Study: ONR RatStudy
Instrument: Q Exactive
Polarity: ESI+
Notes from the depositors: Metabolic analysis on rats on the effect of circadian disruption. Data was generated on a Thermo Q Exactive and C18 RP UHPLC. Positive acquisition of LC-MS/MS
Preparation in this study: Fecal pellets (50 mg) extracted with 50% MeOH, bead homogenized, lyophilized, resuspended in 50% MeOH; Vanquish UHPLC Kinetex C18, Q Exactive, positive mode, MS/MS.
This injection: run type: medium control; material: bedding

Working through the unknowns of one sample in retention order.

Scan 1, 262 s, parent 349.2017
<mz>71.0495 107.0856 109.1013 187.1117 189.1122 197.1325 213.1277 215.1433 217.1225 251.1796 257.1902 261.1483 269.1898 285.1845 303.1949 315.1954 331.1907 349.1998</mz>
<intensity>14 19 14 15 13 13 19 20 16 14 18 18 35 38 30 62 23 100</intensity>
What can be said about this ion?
Losses from the precursor: H2O to 331.1907. Fragments: 331.1907 C20H27O4+, 303.1949 C19H27O3+, 285.1845 C19H25O2+, 269.1898 C19H25O+, 215.1433 C15H19O+, 107.0856 C8H11+. Composition C20H29O5+; not identified further.

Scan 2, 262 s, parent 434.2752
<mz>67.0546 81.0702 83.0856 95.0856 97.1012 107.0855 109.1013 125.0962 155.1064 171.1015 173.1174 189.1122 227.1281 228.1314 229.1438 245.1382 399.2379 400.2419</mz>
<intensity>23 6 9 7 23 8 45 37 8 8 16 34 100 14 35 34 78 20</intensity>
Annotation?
Losses from the precursor: H2O + NH3 to 399.2379. Assigned ions: 399.2379 C21H35O7+, 245.1382 C12H21O5+, 229.1438 C12H21O4+, 227.1281 C12H19O4+, 125.0962 C8H13O+, 109.1013 C8H13+. C21H40NO8+; most likely C21H36O8 as [M+NH4]+. No structure assigned.

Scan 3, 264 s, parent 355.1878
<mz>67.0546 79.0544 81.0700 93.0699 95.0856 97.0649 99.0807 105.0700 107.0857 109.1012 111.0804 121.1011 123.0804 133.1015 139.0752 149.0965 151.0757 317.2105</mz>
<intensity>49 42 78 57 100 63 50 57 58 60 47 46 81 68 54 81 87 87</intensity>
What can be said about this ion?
Assigned ions: 151.0757 C9H11O2+, 95.0856 C7H11+. Ion formula probably C20H28NaO4+.

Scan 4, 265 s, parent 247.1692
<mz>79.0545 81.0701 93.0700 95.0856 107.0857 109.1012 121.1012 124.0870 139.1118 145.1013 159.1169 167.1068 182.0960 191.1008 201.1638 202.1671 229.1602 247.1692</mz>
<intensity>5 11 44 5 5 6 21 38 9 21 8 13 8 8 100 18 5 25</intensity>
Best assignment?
Losses from the precursor: CH2O2 to 201.1638. Assigned ions: 201.1638 C15H21+, 93.0700 C7H9+. C16H23O2+; most likely C16H22O2 as [M+H]+. No structure assigned.

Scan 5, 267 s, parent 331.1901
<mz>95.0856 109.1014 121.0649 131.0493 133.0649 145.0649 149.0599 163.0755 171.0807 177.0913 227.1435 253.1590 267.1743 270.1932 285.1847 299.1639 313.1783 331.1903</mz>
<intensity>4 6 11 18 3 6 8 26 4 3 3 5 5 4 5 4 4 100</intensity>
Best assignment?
Losses from the precursor: CH4O to 299.1639, CH2O2 to 285.1847, CH2O2 + H2O to 267.1743. Peaks explained: 163.0755 C10H11O2+, 149.0599 C9H9O2+, 131.0493 C9H7O+, 121.0649 C8H9O+. [M+H]+ of C20H26O4; a weak lead is 15-Hydroxy-7-oxodehydroabietic acid, CC(C)(O)c1ccc2c(c1)C(=O)CC1C(C)(C(=O)O)CCCC21C or something close to it.
Structure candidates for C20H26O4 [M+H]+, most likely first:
0.08 15-Hydroxy-7-oxodehydroabietic acid, CC(C)(O)c1ccc2c(c1)C(=O)CC1C(C)(C(=O)O)CCCC21C
0.07 CC1(C(=O)O)CCCC2(C)C1CCC1(C)c3cocc3C(=O)CC12
0.85 none of these

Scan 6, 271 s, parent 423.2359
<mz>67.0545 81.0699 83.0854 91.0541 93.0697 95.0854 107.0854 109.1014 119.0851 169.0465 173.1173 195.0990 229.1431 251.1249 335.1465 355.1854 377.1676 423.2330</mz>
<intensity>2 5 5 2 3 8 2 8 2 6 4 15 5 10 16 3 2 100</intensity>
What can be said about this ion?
Main product ions: 335.1465 C16H24NaO6+, 195.0990 C9H16NaO3+. C21H36NaO7+; most likely C21H36O7 as [M+Na]+. No structure assigned.

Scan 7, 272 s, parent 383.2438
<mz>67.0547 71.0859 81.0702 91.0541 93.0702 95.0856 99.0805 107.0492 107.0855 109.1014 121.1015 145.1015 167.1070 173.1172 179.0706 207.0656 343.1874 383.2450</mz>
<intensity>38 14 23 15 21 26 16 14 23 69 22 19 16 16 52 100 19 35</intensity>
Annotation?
Low-mass fragments fit 109.1014 C8H13+, 107.0855 C8H11+, 95.0856 C7H11+, 81.0702 C6H9+, 67.0547 C5H7+. Formula candidates: C21H35O6+, score 0.50.

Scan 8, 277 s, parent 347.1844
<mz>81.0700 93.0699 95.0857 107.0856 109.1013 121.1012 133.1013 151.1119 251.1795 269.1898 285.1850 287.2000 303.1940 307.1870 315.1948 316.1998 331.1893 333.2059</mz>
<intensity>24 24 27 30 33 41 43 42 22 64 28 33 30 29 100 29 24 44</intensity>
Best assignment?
Losses from the precursor: CO2 to 303.1940. Ion formula probably C20H27O5+. This ion alone may not settle the call.
